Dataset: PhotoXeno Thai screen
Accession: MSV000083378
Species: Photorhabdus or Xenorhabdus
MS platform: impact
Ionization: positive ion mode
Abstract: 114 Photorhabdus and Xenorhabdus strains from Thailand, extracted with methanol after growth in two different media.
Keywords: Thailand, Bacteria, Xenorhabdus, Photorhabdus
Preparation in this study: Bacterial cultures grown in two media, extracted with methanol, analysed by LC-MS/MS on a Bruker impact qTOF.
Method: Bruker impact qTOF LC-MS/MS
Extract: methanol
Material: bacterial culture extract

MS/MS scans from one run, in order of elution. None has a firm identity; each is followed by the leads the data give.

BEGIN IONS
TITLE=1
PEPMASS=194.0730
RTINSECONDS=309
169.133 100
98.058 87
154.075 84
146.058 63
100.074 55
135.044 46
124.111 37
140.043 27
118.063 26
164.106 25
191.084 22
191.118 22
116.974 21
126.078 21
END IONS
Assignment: Precursor loses 3 H2O to 140.043.

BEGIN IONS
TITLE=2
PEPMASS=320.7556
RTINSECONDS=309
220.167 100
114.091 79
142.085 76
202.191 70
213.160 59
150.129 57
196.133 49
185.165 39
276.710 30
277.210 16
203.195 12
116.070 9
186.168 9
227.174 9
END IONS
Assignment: Small ions: 116.070 C5H10NO2+.

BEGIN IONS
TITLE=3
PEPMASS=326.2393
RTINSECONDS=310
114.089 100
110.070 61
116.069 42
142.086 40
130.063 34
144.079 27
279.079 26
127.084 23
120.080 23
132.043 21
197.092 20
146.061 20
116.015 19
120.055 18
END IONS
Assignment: Small ions: 116.069 C5H10NO2+.

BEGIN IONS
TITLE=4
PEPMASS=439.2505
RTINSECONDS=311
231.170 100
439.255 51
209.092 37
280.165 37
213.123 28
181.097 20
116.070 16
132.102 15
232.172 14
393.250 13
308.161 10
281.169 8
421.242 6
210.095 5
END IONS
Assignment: Best ion formula, uncertain: C21H35N4O6+. This scan alone may not settle the call. Confidence 0.77.
Peaks: 116.070 = C5H10NO2+ | 132.102 = C6H14NO2+ | 181.097 = C9H13N2O2+ | 209.092 = C10H13N2O3+ | 213.123 = C10H17N2O3+ | 393.250 = C20H33N4O4+ loss of CH2O2 | 421.242 = C21H33N4O5+ loss of H2O | 439.255 = C21H35N4O6+ precursor

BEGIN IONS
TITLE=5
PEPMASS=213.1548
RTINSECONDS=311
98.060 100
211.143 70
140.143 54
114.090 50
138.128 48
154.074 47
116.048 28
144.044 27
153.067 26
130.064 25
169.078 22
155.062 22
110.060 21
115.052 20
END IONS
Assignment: Small ions: 140.143 C9H18N+, 138.128 C9H16N+.

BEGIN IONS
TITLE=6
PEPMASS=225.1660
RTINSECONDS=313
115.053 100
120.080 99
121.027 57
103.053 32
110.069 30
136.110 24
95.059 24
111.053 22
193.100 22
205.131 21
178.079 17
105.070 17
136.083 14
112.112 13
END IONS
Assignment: Small ions: 112.112 C7H14N+.

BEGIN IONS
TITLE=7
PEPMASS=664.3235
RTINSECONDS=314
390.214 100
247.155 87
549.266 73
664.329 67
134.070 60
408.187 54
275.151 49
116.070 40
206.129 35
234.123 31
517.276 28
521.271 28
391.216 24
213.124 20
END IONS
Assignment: Small ions: 116.070 C5H10NO2+. Candidate ion formulas, none certain: C41H46NO7+, score 0.09.

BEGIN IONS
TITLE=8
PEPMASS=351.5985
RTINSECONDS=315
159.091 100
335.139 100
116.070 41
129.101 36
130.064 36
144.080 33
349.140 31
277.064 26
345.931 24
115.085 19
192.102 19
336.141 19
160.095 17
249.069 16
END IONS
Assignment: Small ions: 116.070 C5H10NO2+, 115.085 C5H11N2O+.

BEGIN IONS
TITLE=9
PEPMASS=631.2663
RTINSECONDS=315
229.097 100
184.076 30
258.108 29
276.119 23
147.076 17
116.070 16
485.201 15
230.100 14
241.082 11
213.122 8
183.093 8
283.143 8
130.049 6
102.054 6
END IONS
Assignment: Small ions: 116.070 C5H10NO2+, 102.054 C4H8NO2+.

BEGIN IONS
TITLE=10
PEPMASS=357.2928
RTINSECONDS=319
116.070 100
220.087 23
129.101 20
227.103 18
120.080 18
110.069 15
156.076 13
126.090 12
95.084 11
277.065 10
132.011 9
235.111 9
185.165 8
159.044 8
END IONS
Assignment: Small ions: 116.070 C5H10NO2+.

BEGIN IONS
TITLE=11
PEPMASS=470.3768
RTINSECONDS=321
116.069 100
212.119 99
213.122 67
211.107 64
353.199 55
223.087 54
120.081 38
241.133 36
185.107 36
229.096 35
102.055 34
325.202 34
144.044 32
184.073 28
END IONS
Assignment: Small ions: 116.069 C5H10NO2+, 102.055 C4H8NO2+.

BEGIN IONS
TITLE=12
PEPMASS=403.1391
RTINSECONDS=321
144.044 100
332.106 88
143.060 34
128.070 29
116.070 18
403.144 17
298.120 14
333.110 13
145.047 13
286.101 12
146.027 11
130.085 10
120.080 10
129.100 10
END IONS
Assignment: Small ions: 116.070 C5H10NO2+. Candidate ion formulas, none certain: C19H23N4O4S+, score 0.09.

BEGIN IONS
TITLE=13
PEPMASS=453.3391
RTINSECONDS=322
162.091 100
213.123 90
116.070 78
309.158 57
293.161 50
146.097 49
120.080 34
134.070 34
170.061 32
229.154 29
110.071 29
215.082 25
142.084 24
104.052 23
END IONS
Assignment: Small ions: 116.070 C5H10NO2+.

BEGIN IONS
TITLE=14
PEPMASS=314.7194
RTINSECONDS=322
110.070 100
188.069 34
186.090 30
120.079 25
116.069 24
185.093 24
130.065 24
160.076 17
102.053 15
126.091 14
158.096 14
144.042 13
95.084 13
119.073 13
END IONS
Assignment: Small ions: 102.053 C4H8NO2+.

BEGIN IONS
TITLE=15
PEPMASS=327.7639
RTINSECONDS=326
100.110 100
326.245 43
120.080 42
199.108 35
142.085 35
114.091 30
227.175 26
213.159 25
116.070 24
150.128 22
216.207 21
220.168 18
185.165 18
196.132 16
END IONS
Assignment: Small ions: 116.070 C5H10NO2+, 100.110 C6H14N+.
